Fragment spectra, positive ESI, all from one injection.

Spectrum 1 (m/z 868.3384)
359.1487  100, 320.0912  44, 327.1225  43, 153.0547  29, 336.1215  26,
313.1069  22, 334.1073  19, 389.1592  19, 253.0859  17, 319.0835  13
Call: By mass alone: 153.0547 C8H9O3+. Collision energy 27.5.

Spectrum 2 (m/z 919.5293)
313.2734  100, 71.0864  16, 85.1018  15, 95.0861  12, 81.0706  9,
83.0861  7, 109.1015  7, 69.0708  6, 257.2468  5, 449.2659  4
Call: By mass alone: 109.1015 C8H13+, 95.0861 C7H11+, 85.1018 C6H13+, 83.0861 C6H11+, 81.0706 C6H9+. Collision energy 27.5.

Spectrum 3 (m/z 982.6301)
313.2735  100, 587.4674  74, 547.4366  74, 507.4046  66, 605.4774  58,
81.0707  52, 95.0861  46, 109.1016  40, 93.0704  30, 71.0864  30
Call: By mass alone: 109.1016 C8H13+, 95.0861 C7H11+, 93.0704 C7H9+. Collision energy 27.5.

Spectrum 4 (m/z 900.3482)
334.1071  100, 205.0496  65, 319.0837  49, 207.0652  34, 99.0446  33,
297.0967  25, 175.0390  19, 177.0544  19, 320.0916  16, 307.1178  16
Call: By mass alone: 99.0446 C5H7O2+. Collision energy 27.5.

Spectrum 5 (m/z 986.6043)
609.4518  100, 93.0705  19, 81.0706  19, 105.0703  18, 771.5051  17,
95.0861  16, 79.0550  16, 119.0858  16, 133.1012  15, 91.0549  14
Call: By mass alone: 133.1012 C10H13+, 119.0858 C9H11+, 105.0703 C8H9+, 95.0861 C7H11+, 93.0705 C7H9+, 91.0549 C7H7+, 81.0706 C6H9+. Collision energy 27.5.

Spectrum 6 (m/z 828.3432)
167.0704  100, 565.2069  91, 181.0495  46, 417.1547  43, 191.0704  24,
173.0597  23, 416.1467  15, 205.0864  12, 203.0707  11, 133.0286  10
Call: [M+NH4]+ of C42H50O16; a weak lead is COc1cc(C(O)C(CO)Oc2c(OC)cc(C3OCC4C(c5cc(OC)c(OC(CO)C(O)c6ccc(O)c(OC)c6)c(OC)c5)OCC34)cc2OC)ccc1O or something close to it. Collision energy 27.5.
Possible structures for C42H50O16 [M+NH4]+ (probability): COc1cc(C(O)C(CO)Oc2ccc(C(O)C(CO)Oc3c(OC)cc(C4OCC5C(c6cc(OC)c(O)c(OC)c6)OCC45)cc3OC)cc2OC)ccc1O: 0.20; COc1cc(C(O)C(CO)Oc2c(OC)cc(C3OCC4C(c5cc(OC)c(OC(CO)C(O)c6ccc(O)c(OC)c6)c(OC)c5)OCC34)cc2OC)ccc1O: 0.07; Phyllostadimer A, COc1cc(C(O)C2COC(c3cc(OC)c(O)c(OC)c3)C(C3COC(C(O)c4ccc(O)c(OC)c4)COC3c3cc(OC)c(O)c(OC)c3)CO2)ccc1O: 0.03; not listed: 0.70
Assigned peaks: 565.2069 = C31H33O10+; 417.1547 = C22H25O8+; 416.1467 = C22H24O8+•; 205.0864 = C12H13O3+; 203.0707 = C12H11O3+; 191.0704 = C11H11O3+; 181.0495 = C9H9O4+; 173.0597 = C11H9O2+; 167.0704 = C9H11O3+; 133.0286 = C8H5O2+

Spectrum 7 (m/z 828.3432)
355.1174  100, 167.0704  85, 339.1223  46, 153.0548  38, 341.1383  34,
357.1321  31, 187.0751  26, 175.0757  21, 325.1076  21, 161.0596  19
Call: [M+NH4]+ of C42H50O16; a weak lead is COc1cc(C(O)C(CO)Oc2c(OC)cc(C(O)C(CO)Oc3c(OC)cc(C4Oc5c(OC)cc(C=CCO)cc5C4CO)cc3OC)cc2OC)ccc1O or something close to it. Collision energy 27.5.
Possible structures for C42H50O16 [M+NH4]+ (probability): COc1cc(C(O)C(CO)Oc2c(OC)cc(C(O)C(CO)Oc3c(OC)cc(C4Oc5c(OC)cc(C=CCO)cc5C4CO)cc3OC)cc2OC)ccc1O: 0.41; Phyllostadimer A, COc1cc(C(O)C2COC(c3cc(OC)c(O)c(OC)c3)C(C3COC(C(O)c4ccc(O)c(OC)c4)COC3c3cc(OC)c(O)c(OC)c3)CO2)ccc1O: 0.08; not listed: 0.51
Assigned peaks: 357.1321 = C20H21O6+; 355.1174 = C20H19O6+; 341.1383 = C20H21O5+; 339.1223 = C20H19O5+; 325.1076 = C19H17O5+; 187.0751 = C12H11O2+; 175.0757 = C11H11O2+; 167.0704 = C9H11O3+; 161.0596 = C10H9O2+; 153.0548 = C8H9O3+

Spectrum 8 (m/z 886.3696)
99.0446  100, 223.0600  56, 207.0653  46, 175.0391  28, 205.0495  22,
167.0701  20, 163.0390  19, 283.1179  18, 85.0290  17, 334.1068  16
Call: Ion formula probably C41H60NO20+. Collision energy 27.5.
Assigned peaks: 334.1068 = C20H16NO4+; 283.1179 = C14H19O6+; 223.0600 = C11H11O5+; 207.0653 = C11H11O4+; 205.0495 = C11H9O4+; 175.0391 = C10H7O3+; 167.0701 = C9H11O3+; 163.0390 = C9H7O3+; 99.0446 = C5H7O2+; 85.0290 = C4H5O2+

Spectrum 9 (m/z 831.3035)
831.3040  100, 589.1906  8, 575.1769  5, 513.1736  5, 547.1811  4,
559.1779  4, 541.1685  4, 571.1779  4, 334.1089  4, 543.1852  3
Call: Ion formula probably C39H52NaO18+. Collision energy 27.5.
Assigned peaks: 831.3040 = C39H52NaO18+ (precursor); 575.1769 = C28H31O13+; 571.1779 = C27H32NaO12+; 559.1779 = C26H32NaO12+; 541.1685 = C26H30NaO11+; 513.1736 = C25H30NaO10+

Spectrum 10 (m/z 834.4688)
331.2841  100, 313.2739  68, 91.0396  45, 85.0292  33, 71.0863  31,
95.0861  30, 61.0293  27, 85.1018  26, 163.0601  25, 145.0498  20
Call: Ion C37H72NO19+, likely [M+NH4]+ of C37H68O19; structure open. Class: Glycerolipids. Collision energy 27.5.
Assigned peaks: 331.2841 = C19H39O4+; 313.2739 = C19H37O3+; 163.0601 = C6H11O5+; 145.0498 = C6H9O4+; 95.0861 = C7H11+; 91.0396 = C3H7O3+; 85.1018 = C6H13+; 85.0292 = C4H5O2+; 71.0863 = C5H11+; 61.0293 = C2H5O2+

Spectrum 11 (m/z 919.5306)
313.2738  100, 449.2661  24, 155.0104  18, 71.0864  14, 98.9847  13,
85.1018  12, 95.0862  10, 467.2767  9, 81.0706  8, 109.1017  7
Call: By mass alone: 109.1017 C8H13+, 95.0862 C7H11+, 85.1018 C6H13+, 81.0706 C6H9+. Collision energy 27.5.

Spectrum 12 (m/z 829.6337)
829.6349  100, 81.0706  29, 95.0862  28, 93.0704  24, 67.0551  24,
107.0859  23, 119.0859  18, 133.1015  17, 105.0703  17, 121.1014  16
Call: By mass alone: 133.1015 C10H13+, 121.1014 C9H13+, 119.0859 C9H11+, 107.0859 C8H11+, 105.0703 C8H9+, 95.0862 C7H11+, 93.0704 C7H9+, 81.0706 C6H9+. Collision energy 27.5.

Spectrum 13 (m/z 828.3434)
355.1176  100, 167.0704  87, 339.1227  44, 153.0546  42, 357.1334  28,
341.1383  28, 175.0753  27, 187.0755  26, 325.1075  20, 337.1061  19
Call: [M+NH4]+ of C42H50O16; a weak lead is COc1cc(C(O)C(CO)Oc2c(OC)cc(C(O)C(CO)Oc3c(OC)cc(C4Oc5c(OC)cc(C=CCO)cc5C4CO)cc3OC)cc2OC)ccc1O or something close to it. Collision energy 27.5.
Possible structures for C42H50O16 [M+NH4]+ (probability): COc1cc(C(O)C(CO)Oc2c(OC)cc(C(O)C(CO)Oc3c(OC)cc(C4Oc5c(OC)cc(C=CCO)cc5C4CO)cc3OC)cc2OC)ccc1O: 0.41; Phyllostadimer A, COc1cc(C(O)C2COC(c3cc(OC)c(O)c(OC)c3)C(C3COC(C(O)c4ccc(O)c(OC)c4)COC3c3cc(OC)c(O)c(OC)c3)CO2)ccc1O: 0.08; not listed: 0.51
Assigned peaks: 357.1334 = C20H21O6+; 355.1176 = C20H19O6+; 341.1383 = C20H21O5+; 339.1227 = C20H19O5+; 337.1061 = C20H17O5+; 325.1075 = C19H17O5+; 187.0755 = C12H11O2+; 175.0753 = C11H11O2+; 167.0704 = C9H11O3+; 153.0546 = C8H9O3+

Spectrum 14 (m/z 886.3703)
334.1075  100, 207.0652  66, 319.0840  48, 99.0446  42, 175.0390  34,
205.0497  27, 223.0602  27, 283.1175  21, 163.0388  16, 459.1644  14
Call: Ion formula probably C41H60NO20+. Collision energy 27.5.
Assigned peaks: 459.1644 = C24H27O9+; 334.1075 = C20H16NO4+; 319.0840 = C19H13NO4+•; 283.1175 = C14H19O6+; 223.0602 = C11H11O5+; 207.0652 = C11H11O4+; 205.0497 = C11H9O4+; 175.0390 = C10H7O3+; 163.0388 = C9H7O3+; 99.0446 = C5H7O2+

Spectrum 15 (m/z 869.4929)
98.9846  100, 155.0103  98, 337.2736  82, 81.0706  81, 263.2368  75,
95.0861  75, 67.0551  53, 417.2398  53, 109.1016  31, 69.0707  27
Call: By mass alone: 109.1016 C8H13+, 95.0861 C7H11+, 81.0706 C6H9+. Collision energy 27.5.

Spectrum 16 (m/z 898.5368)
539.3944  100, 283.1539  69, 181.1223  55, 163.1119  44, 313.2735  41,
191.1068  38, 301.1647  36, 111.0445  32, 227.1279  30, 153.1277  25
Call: By mass alone: 163.1119 C11H15O+, 153.1277 C10H17O+, 111.0445 C6H7O2+. Collision energy 27.5.

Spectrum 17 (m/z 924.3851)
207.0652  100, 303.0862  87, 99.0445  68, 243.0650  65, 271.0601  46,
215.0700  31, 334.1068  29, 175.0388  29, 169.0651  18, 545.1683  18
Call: By mass alone: 99.0445 C5H7O2+. Collision energy 27.5.

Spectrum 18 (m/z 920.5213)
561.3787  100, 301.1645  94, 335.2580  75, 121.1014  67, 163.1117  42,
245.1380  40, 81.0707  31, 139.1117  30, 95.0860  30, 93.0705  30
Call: Ion C45H78NO18+, likely [M+NH4]+ of C45H74O18; structure open. Collision energy 27.5.
Assigned peaks: 561.3787 = C33H53O7+; 335.2580 = C21H35O3+; 301.1645 = C15H25O6+; 245.1380 = C12H21O5+; 163.1117 = C11H15O+; 139.1117 = C9H15O+; 121.1014 = C9H13+; 95.0860 = C7H11+; 93.0705 = C7H9+; 81.0707 = C6H9+

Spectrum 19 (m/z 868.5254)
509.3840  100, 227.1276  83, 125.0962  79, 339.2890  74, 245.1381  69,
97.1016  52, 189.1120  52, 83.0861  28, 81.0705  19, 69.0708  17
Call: By mass alone: 125.0962 C8H13O+, 97.1016 C7H13+, 83.0861 C6H11+, 81.0705 C6H9+. Collision energy 27.5.

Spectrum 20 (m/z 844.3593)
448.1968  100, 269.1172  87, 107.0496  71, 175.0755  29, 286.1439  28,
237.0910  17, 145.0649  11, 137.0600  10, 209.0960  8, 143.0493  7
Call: By mass alone: 137.0600 C8H9O2+, 107.0496 C7H7O+. Collision energy 27.5.

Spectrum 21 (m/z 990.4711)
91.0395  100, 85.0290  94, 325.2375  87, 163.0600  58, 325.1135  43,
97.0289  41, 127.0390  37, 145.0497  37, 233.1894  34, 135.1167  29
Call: By mass alone: 145.0497 C6H9O4+, 135.1167 C10H15+, 127.0390 C6H7O3+, 97.0289 C5H5O2+, 91.0395 C3H7O3+, 85.0290 C4H5O2+. Collision energy 27.5.

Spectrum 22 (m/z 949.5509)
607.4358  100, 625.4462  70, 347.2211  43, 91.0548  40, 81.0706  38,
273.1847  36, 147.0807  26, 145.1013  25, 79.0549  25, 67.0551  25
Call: Ion formula probably C51H81O16+. Collision energy 27.5.
Assigned peaks: 625.4462 = C39H61O6+; 607.4358 = C39H59O5+; 347.2211 = C21H31O4+; 273.1847 = C18H25O2+; 147.0807 = C10H11O+; 145.1013 = C11H13+; 91.0548 = C7H7+; 81.0706 = C6H9+; 79.0549 = C6H7+; 67.0551 = C5H7+

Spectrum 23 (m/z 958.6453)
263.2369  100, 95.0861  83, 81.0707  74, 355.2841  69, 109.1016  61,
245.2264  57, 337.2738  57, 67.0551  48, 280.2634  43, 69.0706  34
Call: By mass alone: 109.1016 C8H13+, 95.0861 C7H11+. Collision energy 27.5.

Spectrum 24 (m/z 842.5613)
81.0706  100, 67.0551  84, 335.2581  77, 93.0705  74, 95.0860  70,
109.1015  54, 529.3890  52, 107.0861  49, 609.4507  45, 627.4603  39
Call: By mass alone: 109.1015 C8H13+, 107.0861 C8H11+, 95.0860 C7H11+, 93.0705 C7H9+, 81.0706 C6H9+. Collision energy 27.5.

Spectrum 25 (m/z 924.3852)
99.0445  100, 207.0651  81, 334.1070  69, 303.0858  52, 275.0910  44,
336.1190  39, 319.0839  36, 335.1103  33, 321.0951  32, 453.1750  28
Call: By mass alone: 99.0445 C5H7O2+. Collision energy 27.5.

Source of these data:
Study organism: Coptis chinensis
Mass spectrometer: Q Exactive
Title: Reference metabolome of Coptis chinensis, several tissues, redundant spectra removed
